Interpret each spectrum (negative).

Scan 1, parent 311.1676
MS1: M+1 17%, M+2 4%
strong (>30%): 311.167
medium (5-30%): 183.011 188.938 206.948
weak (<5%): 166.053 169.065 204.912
Likely formula C17H28O3S ([M-H]-, ion C17H27O3S-). Observed at 0.8 min. Collision energy 35.

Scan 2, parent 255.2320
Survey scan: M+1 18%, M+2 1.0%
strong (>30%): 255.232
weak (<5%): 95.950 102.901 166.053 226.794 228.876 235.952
Tentative composition C16H31O2-. Observed at 0.5 min. Collision energy 35.

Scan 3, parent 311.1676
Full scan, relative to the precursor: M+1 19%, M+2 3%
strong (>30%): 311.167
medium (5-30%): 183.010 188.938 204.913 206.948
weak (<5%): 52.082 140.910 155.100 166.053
Likely formula C17H28O3S ([M-H]-, ion C17H27O3S-). Observed at 0.4 min. Collision energy 35.

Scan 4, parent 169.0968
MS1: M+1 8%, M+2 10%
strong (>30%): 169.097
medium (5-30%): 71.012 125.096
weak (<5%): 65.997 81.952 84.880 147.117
Tentative composition C8H13N2O2-. The call may need more than this one scan. Observed at 0.6 min. Collision energy 35.

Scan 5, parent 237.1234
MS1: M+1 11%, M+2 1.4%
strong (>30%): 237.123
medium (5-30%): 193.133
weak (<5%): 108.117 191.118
Tentative composition C12H17N2O3-. This scan alone may not settle the call. Observed at 0.2 min. Collision energy 35.

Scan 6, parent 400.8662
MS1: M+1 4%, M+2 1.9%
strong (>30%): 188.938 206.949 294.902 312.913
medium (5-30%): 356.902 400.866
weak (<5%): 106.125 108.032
Likely inorganic or metal-containing ion. Confidence 0.80. Observed at 0.4 min. Collision energy 35.

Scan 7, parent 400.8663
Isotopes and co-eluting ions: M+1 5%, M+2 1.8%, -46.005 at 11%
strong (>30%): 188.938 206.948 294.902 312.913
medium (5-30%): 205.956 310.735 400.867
Likely inorganic or metal-containing ion. Confidence 0.80. Observed at 0.8 min. Collision energy 35.

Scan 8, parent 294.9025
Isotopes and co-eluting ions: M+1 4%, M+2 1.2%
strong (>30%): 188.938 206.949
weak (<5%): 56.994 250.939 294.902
Likely inorganic or metal-containing ion. Confidence 0.80. Observed at 0.4 min. Collision energy 35.

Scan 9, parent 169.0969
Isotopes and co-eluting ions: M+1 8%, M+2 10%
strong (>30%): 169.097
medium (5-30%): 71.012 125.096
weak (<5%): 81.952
The ion is C8H13N2O2-. This scan alone may not settle the call. Observed at 0.2 min. Collision energy 35.

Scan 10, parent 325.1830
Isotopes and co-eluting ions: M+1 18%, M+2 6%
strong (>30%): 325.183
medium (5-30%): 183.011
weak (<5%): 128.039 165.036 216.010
Tentative composition C18H29O3S-. Confidence 0.54. Observed at 0.4 min. Collision energy 35.
Peak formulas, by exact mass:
  183.011 C8H7O3S-
  325.183 precursor
Possible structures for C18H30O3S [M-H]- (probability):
  Dodecylbenzenesulfonic acid, CCCCCCCCCCCCc1ccc(S(=O)(=O)O)cc1 (30%)
  4-dodecan-3-ylbenzenesulfonic acid, CCCCCCCCCC(CC)c1ccc(S(=O)(=O)O)cc1 (3%)
  none of these (67%)

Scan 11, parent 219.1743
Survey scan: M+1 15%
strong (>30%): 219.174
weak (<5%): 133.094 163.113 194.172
Likely formula C15H24O ([M-H]-, ion C15H23O-). Observed at 0.2 min. Collision energy 35.

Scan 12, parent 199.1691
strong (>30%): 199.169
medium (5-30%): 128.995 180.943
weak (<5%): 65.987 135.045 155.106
Likely formula C12H24O2 ([M-H]-, ion C12H23O2-). The spectrum may be mixed. Observed at 0.4 min. Collision energy 35.

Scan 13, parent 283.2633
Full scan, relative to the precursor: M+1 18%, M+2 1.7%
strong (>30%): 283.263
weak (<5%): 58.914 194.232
The ion is C18H35O2-. This scan alone may not settle the call. Observed at 0.7 min. Collision energy 35.

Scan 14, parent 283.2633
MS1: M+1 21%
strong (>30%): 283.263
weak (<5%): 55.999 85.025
The ion is C18H35O2-. This scan alone may not settle the call. Observed at 0.3 min. Collision energy 35.

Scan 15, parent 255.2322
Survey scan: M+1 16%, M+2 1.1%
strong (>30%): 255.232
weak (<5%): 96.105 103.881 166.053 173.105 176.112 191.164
Tentative composition C16H31O2-. Observed at 0.1 min. Collision energy 35.

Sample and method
Species: Mus musculus
Acquired on: Thermo Q Exactive Orbitrap
Sample: method: HILIC, polarity switching, 13C-glucose tracing; genotype: Akita (diabetic dam); material: placenta; chromatography: HILIC; SeQuant ZIC-HILIC (150 x 2.1mm,5um)
Dataset: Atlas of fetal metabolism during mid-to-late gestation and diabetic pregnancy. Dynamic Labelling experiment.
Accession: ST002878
